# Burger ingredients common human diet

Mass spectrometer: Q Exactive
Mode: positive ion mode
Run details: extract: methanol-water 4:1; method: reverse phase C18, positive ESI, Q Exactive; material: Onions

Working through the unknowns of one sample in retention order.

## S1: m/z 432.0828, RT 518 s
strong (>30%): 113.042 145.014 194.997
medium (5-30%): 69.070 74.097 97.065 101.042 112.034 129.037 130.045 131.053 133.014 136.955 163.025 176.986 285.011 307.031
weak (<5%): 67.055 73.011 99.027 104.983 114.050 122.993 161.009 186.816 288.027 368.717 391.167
By mass alone: 97.065 C6H9O+, 74.097 C4H12N+, 69.070 C5H9+. No formula scored well. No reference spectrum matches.

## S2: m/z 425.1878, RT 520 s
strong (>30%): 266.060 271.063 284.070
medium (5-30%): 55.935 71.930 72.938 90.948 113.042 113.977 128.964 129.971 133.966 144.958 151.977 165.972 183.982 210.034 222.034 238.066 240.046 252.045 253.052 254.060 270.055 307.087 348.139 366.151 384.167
Likely iron adduct ion: FeC17H38N2O4Cl+. Confidence 0.59.

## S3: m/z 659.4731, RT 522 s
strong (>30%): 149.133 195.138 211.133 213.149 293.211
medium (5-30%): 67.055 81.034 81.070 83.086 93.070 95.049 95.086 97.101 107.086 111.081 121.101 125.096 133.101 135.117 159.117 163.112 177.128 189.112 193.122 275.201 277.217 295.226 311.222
Formula candidates: C36H67O10+ (97% of fragment height). Top candidate: [M+H]+ of C36H66O10. If C36H67O10+: fragments: 311.222 C18H31O4+, 293.211 C18H29O3+, 277.217 C18H29O2+, 275.201 C18H27O2+, 213.149 C12H21O3+, 211.133 C12H19O3+, 195.138 C12H19O2+, 193.122 C12H17O2+, 189.112 C9H17O4+, 177.128 C12H17O+, 163.112 C11H15O+, 159.117 C12H15+, 149.133 C11H17+, 135.117 C10H15+, 133.101 C10H13+, 125.096 C8H13O+, 121.101 C9H13+, 111.081 C7H11O+, 107.086 C8H11+, 97.101 C7H13+, 95.086 C7H11+, 95.049 C6H7O+, 93.070 C7H9+, 83.086 C6H11+, 81.070 C6H9+, 81.034 C5H5O+, 67.055 C5H7+. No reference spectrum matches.

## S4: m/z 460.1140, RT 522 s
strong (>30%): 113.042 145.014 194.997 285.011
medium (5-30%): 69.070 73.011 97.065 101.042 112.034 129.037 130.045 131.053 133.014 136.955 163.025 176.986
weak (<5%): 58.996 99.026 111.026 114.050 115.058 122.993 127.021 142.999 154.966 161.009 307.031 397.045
By mass alone: 97.065 C6H9O+, 69.070 C5H9+. No formula scored well. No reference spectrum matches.

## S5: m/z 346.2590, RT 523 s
strong (>30%): 193.122 211.133 293.211 [C18H29O3+ (2 H2O + NH3 lost)]
medium (5-30%): 55.055 [C4H7+] 67.055 [C5H7+] 71.086 [C5H11+] 81.034 [C5H5O+] 81.070 [C6H9+] 83.086 [C6H11+] 95.049 [C6H7O+] 97.101 [C7H13+] 99.081 [C6H11O+] 107.086 [C8H11+] 109.101 [C8H13+] 111.080 [C7H11O+] 125.096 [C8H13O+] 139.112 [C9H15O+] 153.091 [C9H13O2+] 157.102 [C12H13+] 157.122 [C9H17O2+] 163.112 [C11H15O+] 171.102 [C9H15O3+] 175.112 [C12H15O+] 189.112 [C9H17O4+] 195.138 223.134 275.201 [C18H27O2+ (H9NO3 lost)] 311.222 [C18H31O4+ (H2O + NH3 lost)]
Ion C18H36NO5+, likely [M+NH4]+ of C18H32O5; structure open. Confidence 0.98.

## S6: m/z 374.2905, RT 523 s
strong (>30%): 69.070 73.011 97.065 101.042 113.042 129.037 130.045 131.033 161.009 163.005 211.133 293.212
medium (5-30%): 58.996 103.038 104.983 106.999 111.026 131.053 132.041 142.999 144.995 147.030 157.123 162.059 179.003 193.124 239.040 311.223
Tentative composition C20H40NO5+. Some main peaks are unassigned, so the spectrum may be mixed.

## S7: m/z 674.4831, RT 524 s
strong (>30%): 157.122 [C9H17O2+] 211.133 [C12H19O3+] 293.211 [C18H29O3+] 311.222 [C18H31O4+]
medium (5-30%): 71.086 [C5H11+] 81.034 [C5H5O+] 81.070 [C6H9+] 83.086 [C6H11+] 95.049 [C6H7O+] 97.101 [C7H13+] 99.081 [C6H11O+] 109.101 [C8H13+] 125.096 [C8H13O+] 139.112 [C9H15O+] 151.112 [C10H15O+] 155.106 [C9H15O2+] 163.112 [C11H15O+] 173.117 [C9H17O3+] 189.113 [C9H17O4+] 193.122 [C12H17O2+] 195.138 [C12H19O2+] 223.133 [C13H19O3+] 229.144 [C12H21O4+] 275.202 [C18H27O2+]
weak (<5%): 67.055 93.070 95.086 111.081 [C7H11O+]
Tentative composition C36H68NO10+. Confidence 0.50.

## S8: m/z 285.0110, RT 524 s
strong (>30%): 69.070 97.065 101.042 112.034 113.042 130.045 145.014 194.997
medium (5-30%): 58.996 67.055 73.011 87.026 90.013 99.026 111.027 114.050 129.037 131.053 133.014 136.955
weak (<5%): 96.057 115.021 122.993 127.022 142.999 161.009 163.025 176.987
By mass alone: 69.070 C5H9+, 67.055 C5H7+. Formula candidates: C9H9N4O3S2+ (83% of fragment height). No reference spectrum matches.

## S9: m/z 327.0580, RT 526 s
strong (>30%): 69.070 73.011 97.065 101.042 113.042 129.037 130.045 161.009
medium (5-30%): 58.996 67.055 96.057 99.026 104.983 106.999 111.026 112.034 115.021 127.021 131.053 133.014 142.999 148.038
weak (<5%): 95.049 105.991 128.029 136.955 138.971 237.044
By mass alone: 97.065 C6H9O+, 69.070 C5H9+, 67.055 C5H7+. Formula candidates: C12H15N4O3S2+ (100% of fragment height). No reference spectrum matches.

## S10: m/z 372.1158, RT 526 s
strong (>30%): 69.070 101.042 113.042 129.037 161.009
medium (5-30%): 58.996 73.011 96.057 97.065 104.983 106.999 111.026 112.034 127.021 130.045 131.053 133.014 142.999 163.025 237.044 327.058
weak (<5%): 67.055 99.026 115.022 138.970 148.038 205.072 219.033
Mass differences fit C2H7N to 327.058. By mass alone: 97.065 C6H9O+, 69.070 C5H9+. No formula scored well. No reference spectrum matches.

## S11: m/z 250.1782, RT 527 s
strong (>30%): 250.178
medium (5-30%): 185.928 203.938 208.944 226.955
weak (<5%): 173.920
Composition C13H25NNaO2+; not identified further. Another ion of the same compound would help confirm this.

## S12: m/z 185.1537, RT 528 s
strong (>30%): 55.055 [C4H7+] 69.070 [C5H9+] 83.086 [C6H11+] 93.070 [C7H9+ (C4H12O2 lost)] 107.086 [C8H11+ (C3H10O2 lost)] 149.133 [C11H17+ (2 H2O lost)] 167.143 [C11H19O+ (H2O lost)]
medium (5-30%): 57.070 [C4H9+] 67.055 [C5H7+] 71.050 [C4H7O+] 71.086 [C5H11+] 79.055 [C6H7+] 81.070 [C6H9+] 84.960 95.086 [C7H11+ (C4H10O2 lost)] 97.065 [C6H9O+ (C5H12O lost)] 97.101 [C7H13+ (C4H8O2 lost)] 109.101 [C8H13+ (C3H8O2 lost)] 111.080 [C7H11O+ (C4H10O lost)] 114.957 116.972 117.980 120.965 121.101 [C9H13+ (C2H8O2 lost)] 123.117 [C9H15+ (C2H6O2 lost)] 125.097 [C8H13O+ (C3H8O lost)] 143.982 144.066
Likely delta-Undecalactone, CCCCCCC1CCCC(=O)O1 or a close isomer (C11H20O2, [M+H]+). Confidence 0.79.
Chance of each structure: delta-Undecalactone, CCCCCCC1CCCC(=O)O1 as [M+H]+: 31%; 11-hydroxyundecanoic acid, O=C(O)CCCCCCCCCCO as [M+H-H2O]+: 6%; CCCCCCC1(C)CCC(=O)O1 as [M+H]+: 4%; other: 59%

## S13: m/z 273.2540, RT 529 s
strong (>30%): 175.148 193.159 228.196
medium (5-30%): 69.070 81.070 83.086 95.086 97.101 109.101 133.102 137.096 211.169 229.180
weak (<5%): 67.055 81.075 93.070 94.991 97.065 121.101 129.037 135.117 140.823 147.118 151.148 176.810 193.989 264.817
Mass differences fit C2H7N to 228.196. By mass alone: 109.101 C8H13+, 97.101 C7H13+, 95.086 C7H11+, 83.086 C6H11+, 81.070 C6H9+, 69.070 C5H9+. Formula candidates: C15H33N2O2+ (57% of fragment height). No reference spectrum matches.

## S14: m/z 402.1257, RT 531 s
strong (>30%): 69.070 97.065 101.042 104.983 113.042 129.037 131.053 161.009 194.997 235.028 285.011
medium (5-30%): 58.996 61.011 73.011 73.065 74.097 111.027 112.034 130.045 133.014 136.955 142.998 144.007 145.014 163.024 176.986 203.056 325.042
By mass alone: 97.065 C6H9O+, 74.097 C4H12N+, 73.065 C4H9O+, 69.070 C5H9+. Formula candidates: C14H28NO8S2+ (88% of fragment height). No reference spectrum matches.

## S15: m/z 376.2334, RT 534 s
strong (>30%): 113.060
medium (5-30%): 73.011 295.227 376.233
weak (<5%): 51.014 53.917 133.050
Formula candidates: C18H34NO7+ (70% of fragment height). If C18H34NO7+: main product ions: 133.050 C5H9O4+, 113.060 C6H9O2+. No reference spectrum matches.

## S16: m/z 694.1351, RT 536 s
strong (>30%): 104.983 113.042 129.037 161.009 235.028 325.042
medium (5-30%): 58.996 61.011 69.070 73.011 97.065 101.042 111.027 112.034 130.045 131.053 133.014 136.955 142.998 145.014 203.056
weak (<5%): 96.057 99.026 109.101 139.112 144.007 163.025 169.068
By mass alone: 97.065 C6H9O+, 69.070 C5H9+. No formula scored well. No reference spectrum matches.

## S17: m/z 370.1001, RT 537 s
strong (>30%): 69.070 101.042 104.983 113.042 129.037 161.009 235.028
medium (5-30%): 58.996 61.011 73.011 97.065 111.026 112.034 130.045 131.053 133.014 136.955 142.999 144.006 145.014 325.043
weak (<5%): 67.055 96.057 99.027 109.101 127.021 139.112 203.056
By mass alone: 97.065 C6H9O+, 69.070 C5H9+. Formula candidates: C13H24NO7S2+ (97% of fragment height). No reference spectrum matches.

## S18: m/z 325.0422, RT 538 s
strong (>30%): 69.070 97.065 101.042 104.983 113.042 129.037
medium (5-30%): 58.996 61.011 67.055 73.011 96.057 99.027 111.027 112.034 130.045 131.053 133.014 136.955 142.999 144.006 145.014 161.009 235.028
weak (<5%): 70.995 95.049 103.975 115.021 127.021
By mass alone: 97.065 C6H9O+, 69.070 C5H9+, 67.055 C5H7+. Formula candidates: C12H13N4O3S2+ (100% of fragment height). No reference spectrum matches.

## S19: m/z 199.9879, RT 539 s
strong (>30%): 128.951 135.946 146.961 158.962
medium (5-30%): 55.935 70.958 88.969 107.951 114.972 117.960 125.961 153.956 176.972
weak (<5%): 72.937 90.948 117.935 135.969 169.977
Likely inorganic or metal-containing ion. Confidence 0.80.
